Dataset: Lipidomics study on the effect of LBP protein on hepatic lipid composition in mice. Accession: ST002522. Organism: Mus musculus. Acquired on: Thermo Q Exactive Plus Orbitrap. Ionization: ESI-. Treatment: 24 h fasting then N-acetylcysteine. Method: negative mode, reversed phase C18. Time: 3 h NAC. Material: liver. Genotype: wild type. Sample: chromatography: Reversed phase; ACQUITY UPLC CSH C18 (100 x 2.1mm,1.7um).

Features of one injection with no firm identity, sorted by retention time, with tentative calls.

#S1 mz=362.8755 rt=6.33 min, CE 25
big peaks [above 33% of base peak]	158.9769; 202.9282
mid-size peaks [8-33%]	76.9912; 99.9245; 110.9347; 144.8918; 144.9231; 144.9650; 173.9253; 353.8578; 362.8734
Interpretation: Reads as inorganic or metal-containing ion. Estimated probability 0.65.

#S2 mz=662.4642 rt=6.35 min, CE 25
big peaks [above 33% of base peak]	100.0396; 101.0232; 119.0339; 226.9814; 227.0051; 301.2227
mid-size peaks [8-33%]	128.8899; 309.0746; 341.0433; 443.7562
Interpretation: Tentative composition C38H64NO8-. A better scan would help confirm this.

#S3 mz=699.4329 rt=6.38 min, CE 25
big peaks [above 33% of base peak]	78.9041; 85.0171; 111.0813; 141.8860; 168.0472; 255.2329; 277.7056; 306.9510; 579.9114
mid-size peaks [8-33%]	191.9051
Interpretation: Tentative composition C37H63O12-. Some main peaks are unassigned, so the spectrum may be mixed.

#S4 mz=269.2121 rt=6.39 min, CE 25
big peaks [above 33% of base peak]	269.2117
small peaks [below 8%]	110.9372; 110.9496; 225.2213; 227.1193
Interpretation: Tentative composition C16H29O3-.

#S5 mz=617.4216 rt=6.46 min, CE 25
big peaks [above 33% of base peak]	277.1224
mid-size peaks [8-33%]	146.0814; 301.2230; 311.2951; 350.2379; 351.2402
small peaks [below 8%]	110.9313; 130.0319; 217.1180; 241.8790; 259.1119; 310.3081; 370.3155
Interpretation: Tentative composition C32H61N2O7S-. Estimated probability 0.66.
Fragment ions: 146.0814: C6H12NO3-; 311.2951: C20H39O2-; 351.2402: C20H33NO4-•; 370.3155: C22H44NOS-

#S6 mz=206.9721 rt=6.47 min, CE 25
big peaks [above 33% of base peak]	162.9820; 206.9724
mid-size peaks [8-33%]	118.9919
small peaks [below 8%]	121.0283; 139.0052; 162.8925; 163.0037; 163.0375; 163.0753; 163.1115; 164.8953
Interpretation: Reads as inorganic or metal-containing ion. A better scan would help confirm this. Estimated probability 0.78. The spectrum may be mixed.

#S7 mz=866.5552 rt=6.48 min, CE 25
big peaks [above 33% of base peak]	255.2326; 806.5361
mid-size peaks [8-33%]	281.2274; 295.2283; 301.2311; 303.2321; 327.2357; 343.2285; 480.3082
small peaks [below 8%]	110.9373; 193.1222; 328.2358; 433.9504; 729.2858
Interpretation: Composition C47H81NO11P-; not identified further. Likely class: Glycerophospholipids. Estimated probability 0.99.
Fragment ions: 255.2326: C16H31O2-; 281.2274: C21H29-; 295.2283: C18H31O3-; 303.2321: C20H31O2-; 343.2285: C22H31O3-; 480.3082: C23H47NO7P-

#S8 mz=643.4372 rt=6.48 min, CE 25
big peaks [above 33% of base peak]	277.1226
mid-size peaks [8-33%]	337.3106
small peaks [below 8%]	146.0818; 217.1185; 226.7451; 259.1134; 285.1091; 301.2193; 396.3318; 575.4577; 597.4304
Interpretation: Tentative composition C34H63N2O7S-. Estimated probability 0.89.
Fragment ions: 146.0818: C6H12NO3-; 217.1185: C9H17N2O4-; 259.1134: C19H15O-; 337.3106: C22H41O2-; 597.4304: C33H61N2O5S- (loss of CH2O2)

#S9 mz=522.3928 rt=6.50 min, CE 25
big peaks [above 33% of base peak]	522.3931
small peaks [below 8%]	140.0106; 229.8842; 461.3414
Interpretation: Tentative composition C27H57NO6P-. A better scan would help confirm this.

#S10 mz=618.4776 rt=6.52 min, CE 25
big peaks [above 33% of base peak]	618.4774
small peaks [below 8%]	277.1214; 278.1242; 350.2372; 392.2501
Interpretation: C34H68NO6S-; most likely C34H69NO6S as [M-H]-. No structure assigned. Likely class: Fatty Acyls. A better scan would help confirm this. Estimated probability 0.73.
Ranked candidates for C34H69NO6S [M-H]-: Sulfobacin A, CC(C)CCCCCCCCCCCC(O)CC(=O)NC(CS(=O)(=O)O)C(O)CCCCCCCCCCCC(C)C (0.35); other (0.65)
Fragment ions: 350.2372: C17H36NO4S-; 618.4774: C34H68NO6S- (precursor)

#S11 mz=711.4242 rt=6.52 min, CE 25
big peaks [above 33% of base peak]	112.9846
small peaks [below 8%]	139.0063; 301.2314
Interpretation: Tentative composition C35H64N2NaO9S-. Another ion of the same compound would help confirm this. Estimated probability 0.65.
Fragment ions: 112.9846: C2H2NaO4-; 139.0063: C3H7O4S-; 301.2314: C16H33N2OS-

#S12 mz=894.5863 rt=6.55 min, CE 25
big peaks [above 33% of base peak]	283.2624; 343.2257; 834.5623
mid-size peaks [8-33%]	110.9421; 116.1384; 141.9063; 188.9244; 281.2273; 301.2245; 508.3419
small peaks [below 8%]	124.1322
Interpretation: Likely the lipid PC 40:6;O (C48H84NO9P, [M+HCOO]-). Estimated probability 0.87.
Fragment ions: 281.2273: C21H29-; 343.2257: C15H36O6P-; 834.5623: C47H81NO9P- (loss of C2H4O2)

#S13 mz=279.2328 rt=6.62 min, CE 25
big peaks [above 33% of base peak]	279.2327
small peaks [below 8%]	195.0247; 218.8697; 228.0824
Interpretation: Tentative composition C18H31O2-. Possibly formed in the source.

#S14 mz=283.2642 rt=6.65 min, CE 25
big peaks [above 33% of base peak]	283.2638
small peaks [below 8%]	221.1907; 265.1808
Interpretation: Composition C18H35O2-; not identified further. Possibly formed in the source.

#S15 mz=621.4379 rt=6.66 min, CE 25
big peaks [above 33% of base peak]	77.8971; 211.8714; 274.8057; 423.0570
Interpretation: Tentative composition C36H61O8-.

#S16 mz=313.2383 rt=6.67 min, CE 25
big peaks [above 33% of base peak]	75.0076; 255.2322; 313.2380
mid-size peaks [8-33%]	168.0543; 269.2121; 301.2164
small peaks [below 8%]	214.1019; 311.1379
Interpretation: C18H33O4-; most likely C18H34O4 as [M-H]-. No structure assigned.

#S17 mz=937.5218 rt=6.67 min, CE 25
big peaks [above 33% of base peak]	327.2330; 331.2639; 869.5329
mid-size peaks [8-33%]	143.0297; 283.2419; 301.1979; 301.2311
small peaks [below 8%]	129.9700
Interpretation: Tentative composition C51H79NaO12P-. Another ion of the same compound would help confirm this. Estimated probability 0.51.
Fragment ions: 327.2330: C22H31O2-; 331.2639: C22H35O2-

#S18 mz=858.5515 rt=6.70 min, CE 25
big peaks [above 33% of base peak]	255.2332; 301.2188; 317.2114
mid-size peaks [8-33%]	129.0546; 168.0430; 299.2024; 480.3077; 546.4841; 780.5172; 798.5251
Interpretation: A weak lead: PC 36:4;O2, C44H80NO10P, [M+HCOO]-. Estimated probability 0.60.
Fragment ions: 129.0546: C6H9O3-; 168.0430: C4H11NO4P-; 255.2332: C16H31O2-; 317.2114: C20H29O3-; 480.3077: C23H47NO7P-; 780.5172: C43H75NO9P- (loss of C2H6O3)

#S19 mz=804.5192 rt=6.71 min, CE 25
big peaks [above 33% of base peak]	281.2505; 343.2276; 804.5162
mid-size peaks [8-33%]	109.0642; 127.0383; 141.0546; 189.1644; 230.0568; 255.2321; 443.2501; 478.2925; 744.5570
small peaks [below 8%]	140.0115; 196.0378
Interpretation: Composition C45H75NO9P-; not identified further.

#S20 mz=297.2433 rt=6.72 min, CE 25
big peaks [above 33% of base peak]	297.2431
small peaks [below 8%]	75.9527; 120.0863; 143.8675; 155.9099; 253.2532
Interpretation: Composition C18H33O3-; not identified further.

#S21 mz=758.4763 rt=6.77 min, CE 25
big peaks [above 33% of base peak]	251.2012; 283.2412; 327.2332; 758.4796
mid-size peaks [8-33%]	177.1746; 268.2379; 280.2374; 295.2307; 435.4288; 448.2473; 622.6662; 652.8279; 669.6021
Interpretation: C43H69NO8P-; most likely C43H70NO8P as [M-H]-. No structure assigned. Likely class: Glycerophospholipids. A better scan would help confirm this. Estimated probability 0.86.
Fragment ions: 251.2012: C16H27O2-; 295.2307: C21H29N-•; 327.2332: C22H31O2-; 448.2473: C21H39NO7P-; 758.4796: C43H69NO8P- (precursor)

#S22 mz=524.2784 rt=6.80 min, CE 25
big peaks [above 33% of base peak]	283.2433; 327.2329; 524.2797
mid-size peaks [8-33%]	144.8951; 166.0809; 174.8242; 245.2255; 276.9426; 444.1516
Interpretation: A weak lead: LPE 22:6, C27H44NO7P, [M-H]-. Estimated probability 0.59.
Fragment ions: 283.2433: C21H31-; 327.2329: C22H31O2-; 524.2797: C27H43NO7P- (precursor)

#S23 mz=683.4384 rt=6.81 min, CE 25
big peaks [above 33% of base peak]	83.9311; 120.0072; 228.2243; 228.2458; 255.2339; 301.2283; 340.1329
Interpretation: Tentative composition C37H63O11-. A better scan would help confirm this.

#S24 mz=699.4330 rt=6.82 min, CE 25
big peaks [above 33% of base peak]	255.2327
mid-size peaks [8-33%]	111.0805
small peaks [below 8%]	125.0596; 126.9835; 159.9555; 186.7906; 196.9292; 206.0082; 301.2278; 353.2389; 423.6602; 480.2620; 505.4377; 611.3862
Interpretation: Tentative composition C37H63O12-. A better scan would help confirm this. Estimated probability 0.86.
Fragment ions: 111.0805: C7H11O-; 255.2327: C16H31O2-

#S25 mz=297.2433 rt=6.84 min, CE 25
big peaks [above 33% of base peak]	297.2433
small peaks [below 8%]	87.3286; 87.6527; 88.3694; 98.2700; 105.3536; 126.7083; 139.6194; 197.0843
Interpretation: Tentative composition C18H33O3-. A better scan would help confirm this.

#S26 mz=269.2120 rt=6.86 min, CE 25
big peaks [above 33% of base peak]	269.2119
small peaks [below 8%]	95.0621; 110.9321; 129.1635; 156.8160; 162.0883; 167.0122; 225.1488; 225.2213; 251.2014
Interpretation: Tentative composition C16H29O3-.

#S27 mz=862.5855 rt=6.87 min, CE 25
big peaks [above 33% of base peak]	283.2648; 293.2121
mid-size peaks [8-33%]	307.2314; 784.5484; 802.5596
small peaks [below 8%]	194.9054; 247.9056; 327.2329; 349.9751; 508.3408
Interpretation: A weak lead: PC 36:2;O2, C44H84NO10P, [M+HCOO]-. Estimated probability 0.52.
Fragment ions: 283.2648: C18H35O2-; 293.2121: C18H29O3-; 327.2329: C22H31O2-; 508.3408: C25H51NO7P-; 784.5484: C43H79NO9P- (loss of C2H6O3); 802.5596: C43H81NO10P- (loss of C2H4O2)

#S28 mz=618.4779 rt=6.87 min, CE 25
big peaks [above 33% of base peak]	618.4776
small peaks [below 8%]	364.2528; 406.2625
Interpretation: C34H68NO6S-; most likely C34H69NO6S as [M-H]-. No structure assigned. Likely class: Fatty Acyls. A better scan would help confirm this. Estimated probability 0.73.
Ranked candidates for C34H69NO6S [M-H]-: Sulfobacin A, CC(C)CCCCCCCCCCCC(O)CC(=O)NC(CS(=O)(=O)O)C(O)CCCCCCCCCCCC(C)C (0.35); other (0.65)
Fragment ions: 364.2528: C18H38NO4S-; 406.2625: C20H40NO5S-; 618.4776: C34H68NO6S- (precursor)

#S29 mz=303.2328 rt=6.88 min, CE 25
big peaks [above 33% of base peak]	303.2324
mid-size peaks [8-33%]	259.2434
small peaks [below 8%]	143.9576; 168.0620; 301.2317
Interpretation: Composition C20H31O2-; not identified further. Possibly formed in the source.
